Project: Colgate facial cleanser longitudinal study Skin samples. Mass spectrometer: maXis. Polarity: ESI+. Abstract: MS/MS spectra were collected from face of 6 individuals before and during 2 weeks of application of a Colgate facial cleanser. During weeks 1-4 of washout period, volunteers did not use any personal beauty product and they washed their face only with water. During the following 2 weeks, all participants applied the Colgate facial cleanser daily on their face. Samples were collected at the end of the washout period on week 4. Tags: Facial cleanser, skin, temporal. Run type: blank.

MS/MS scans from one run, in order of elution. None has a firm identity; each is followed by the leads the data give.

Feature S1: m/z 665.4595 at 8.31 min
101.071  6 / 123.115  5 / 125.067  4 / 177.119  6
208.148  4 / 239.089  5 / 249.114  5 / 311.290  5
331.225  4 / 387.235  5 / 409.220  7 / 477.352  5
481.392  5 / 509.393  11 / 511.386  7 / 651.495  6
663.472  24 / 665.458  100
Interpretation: Ion formula C36H66NaO9+; adduct and structure open. This ion alone may not settle the call.

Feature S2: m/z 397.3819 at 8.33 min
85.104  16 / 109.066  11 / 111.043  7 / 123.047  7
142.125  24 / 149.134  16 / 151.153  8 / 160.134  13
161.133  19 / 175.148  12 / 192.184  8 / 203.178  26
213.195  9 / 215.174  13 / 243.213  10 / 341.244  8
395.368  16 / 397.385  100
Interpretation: Best ion formula, uncertain: C29H49+.

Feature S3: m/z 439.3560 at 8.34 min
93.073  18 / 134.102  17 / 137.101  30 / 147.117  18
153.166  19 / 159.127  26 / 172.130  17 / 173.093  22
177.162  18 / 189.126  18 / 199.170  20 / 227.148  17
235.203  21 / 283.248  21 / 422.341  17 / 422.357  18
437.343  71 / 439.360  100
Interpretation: Best ion formula, uncertain: C30H47O2+.

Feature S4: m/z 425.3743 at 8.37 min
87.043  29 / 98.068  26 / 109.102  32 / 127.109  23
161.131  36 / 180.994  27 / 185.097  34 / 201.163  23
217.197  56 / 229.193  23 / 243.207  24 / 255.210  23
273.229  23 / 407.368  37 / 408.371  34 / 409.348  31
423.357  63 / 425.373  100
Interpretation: Ion formula C30H49O+; adduct and structure open. This scan alone may not settle the call.

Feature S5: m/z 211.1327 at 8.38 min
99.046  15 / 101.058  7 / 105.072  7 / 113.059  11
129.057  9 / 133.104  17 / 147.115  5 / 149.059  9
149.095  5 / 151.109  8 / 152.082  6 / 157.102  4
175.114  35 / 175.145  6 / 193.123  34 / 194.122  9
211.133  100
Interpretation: Ion formula C12H19O3+; adduct and structure open. This scan alone may not settle the call.

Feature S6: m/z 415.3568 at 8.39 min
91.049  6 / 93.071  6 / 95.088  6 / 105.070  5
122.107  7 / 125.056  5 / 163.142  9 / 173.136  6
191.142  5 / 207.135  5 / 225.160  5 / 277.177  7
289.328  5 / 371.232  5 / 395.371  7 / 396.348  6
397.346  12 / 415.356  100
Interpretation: Best ion formula, uncertain: C28H47O2+.

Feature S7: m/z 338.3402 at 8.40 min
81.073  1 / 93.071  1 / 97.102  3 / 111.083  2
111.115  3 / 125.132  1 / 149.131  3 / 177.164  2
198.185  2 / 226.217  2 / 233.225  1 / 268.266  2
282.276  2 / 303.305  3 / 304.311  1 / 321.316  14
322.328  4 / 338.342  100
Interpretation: Tentatively the lipid FA 22:1 amide (C22H43NO, [M+H]+). Estimated probability 0.60.
Peak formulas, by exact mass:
- m/z 111.115 C8H15+
- m/z 125.132 C9H17+
- m/z 149.131 C11H17+
- m/z 177.164 C13H21+
- m/z 198.185 C12H24NO+
- m/z 226.217 C14H28NO+
- m/z 303.305 C22H39+
- m/z 321.316 C22H41O+
- m/z 338.342 precursor

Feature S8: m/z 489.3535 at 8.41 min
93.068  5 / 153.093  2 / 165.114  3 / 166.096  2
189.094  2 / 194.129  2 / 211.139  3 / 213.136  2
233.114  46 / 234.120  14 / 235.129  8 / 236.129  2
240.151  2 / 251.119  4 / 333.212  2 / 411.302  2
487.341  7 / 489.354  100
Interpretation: Best ion formula, uncertain: C30H49O5+. This scan alone may not settle the call.

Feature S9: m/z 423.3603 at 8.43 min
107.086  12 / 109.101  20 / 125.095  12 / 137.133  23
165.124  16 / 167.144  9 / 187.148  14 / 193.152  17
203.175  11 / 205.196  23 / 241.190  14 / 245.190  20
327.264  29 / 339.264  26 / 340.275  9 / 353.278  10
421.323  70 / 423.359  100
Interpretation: Best ion formula, uncertain: C30H47O+. This scan alone may not settle the call.

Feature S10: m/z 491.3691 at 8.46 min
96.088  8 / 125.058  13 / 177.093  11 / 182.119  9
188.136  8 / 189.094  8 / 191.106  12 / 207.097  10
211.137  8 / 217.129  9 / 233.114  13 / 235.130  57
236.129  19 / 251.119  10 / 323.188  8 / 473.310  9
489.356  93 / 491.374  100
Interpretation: Best ion formula, uncertain: C30H51O5+. This scan alone may not settle the call.

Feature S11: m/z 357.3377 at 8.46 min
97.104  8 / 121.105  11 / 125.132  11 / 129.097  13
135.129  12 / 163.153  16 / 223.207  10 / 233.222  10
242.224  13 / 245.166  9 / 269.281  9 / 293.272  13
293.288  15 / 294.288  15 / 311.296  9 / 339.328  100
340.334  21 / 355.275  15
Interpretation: Best ion formula, uncertain: C22H45O3+. This scan alone may not settle the call.

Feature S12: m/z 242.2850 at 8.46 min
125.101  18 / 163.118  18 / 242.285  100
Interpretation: Ion formula C16H36N+; adduct and structure open. This scan alone may not settle the call.

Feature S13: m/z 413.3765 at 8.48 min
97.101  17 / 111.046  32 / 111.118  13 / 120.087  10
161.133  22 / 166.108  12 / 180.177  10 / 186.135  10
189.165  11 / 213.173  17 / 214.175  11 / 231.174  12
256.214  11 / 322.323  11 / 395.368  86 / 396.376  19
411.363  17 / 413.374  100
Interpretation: Ion formula C29H49O+; adduct and structure open.

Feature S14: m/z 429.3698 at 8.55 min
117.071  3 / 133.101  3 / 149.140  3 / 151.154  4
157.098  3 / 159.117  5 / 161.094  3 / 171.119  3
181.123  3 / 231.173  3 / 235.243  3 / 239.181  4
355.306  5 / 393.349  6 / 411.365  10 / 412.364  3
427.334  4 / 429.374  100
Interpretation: Best ion formula, uncertain: C29H49O2+.

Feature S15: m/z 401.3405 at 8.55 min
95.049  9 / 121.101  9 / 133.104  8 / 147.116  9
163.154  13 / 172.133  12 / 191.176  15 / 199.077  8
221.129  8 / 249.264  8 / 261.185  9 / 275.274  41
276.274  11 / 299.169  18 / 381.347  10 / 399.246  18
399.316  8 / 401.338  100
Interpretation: Best ion formula, uncertain: C27H45O2+.

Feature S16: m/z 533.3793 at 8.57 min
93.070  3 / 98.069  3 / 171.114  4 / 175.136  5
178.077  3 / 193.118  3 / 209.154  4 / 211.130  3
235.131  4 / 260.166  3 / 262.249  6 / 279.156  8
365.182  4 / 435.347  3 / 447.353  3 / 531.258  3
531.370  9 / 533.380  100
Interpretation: Low-mass fragments fit 93.070 C7H9+.

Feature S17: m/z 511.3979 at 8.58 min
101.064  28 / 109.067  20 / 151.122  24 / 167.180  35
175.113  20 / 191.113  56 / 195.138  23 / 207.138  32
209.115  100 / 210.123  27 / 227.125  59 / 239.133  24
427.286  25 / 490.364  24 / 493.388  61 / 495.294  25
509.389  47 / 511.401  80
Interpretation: Mass differences fit H2O to 493.388. Low-mass fragments fit 167.180 C12H23+.

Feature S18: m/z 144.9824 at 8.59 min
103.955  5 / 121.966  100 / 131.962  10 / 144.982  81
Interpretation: Best ion formula, uncertain: C5H2N2NaS+. This scan alone may not settle the call. Much of the strong signal is not assigned to this ion.

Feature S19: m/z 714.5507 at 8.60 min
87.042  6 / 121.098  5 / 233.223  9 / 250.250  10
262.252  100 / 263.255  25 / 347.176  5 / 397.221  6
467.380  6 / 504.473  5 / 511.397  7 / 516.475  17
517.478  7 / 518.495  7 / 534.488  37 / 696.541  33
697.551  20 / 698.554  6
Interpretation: Tentatively the lipid HexCer 34:2;O3 (C40H75NO9, [M+H]+). Estimated probability 0.58.
Peak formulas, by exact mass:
- m/z 262.252 C18H32N+
- m/z 504.473 C33H62NO2+
- m/z 511.397 C30H55O6+
- m/z 516.475 C34H62NO2+
- m/z 518.495 C34H64NO2+
- m/z 534.488 C34H64NO3+
- m/z 696.541 C40H74NO8+

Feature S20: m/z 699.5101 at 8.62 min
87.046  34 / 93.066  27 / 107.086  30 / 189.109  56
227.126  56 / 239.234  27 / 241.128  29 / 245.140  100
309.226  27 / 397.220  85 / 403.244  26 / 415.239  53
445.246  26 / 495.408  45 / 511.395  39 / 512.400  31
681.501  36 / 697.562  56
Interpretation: Mass differences fit H2O to 681.501. Low-mass fragments fit 107.086 C8H11+.

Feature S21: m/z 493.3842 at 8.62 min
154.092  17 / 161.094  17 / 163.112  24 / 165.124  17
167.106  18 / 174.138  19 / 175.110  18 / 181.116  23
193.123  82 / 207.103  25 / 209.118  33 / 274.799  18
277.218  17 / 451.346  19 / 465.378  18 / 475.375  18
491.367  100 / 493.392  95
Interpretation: Best ion formula, uncertain: C30H53O5+. This scan alone may not settle the call. Much of the strong signal is not assigned to this ion.

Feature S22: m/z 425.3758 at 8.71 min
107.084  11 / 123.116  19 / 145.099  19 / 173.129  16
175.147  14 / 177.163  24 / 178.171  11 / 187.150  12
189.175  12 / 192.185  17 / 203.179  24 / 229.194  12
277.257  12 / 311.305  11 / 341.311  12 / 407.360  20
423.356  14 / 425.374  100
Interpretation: Best ion formula, uncertain: C30H49O+.

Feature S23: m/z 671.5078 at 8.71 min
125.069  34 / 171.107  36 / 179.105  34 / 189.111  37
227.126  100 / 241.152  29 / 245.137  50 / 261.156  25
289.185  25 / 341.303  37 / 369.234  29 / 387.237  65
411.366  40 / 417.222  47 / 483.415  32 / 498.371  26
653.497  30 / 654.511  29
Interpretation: Mass differences fit H2O to 653.497. Tentative formulas, best first: C39H67N4O5+ (90% of fragment height).

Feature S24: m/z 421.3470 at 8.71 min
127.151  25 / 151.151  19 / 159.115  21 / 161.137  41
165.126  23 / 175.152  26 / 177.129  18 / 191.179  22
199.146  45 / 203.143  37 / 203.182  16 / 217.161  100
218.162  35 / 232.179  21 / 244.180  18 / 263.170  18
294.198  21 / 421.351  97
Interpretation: Unknown.

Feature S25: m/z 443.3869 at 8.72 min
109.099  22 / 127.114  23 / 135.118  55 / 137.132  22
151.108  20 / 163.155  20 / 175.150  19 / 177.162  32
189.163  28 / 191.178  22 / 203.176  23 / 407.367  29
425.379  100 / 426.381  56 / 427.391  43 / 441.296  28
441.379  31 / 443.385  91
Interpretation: Ion formula C30H51O2+; adduct and structure open.
